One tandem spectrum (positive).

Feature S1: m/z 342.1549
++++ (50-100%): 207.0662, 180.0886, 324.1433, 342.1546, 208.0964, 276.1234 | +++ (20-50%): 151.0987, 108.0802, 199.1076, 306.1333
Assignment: Best ion formula, uncertain: C16H24NO7+. Observed at 26 s.
Peak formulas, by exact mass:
m/z 108.0802 C7H10N+
m/z 207.0662 C11H11O4+ loss of C5H13NO3
m/z 208.0964 C11H14NO3+ loss of C5H10O4
m/z 276.1234 C15H18NO4+ loss of CH6O3
m/z 306.1333 C16H20NO5+ loss of 2 H2O
m/z 324.1433 C16H22NO6+ loss of H2O
m/z 342.1546 C16H24NO7+ precursor

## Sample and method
Source given for the study: food metagenome
Instrument: maXis
Run details: method: C18 reverse phase UHPLC, ESI positive, Bruker maXis impact HD; material: Brussels_sprouts_cooked_from_fresh_fat_added_in_cooking; food category: food_source_plant; setting: solid material, frozen; extract: ethanol-water (19:1)
Project: GFOP - Food - Beverage - Data set 1
MassIVE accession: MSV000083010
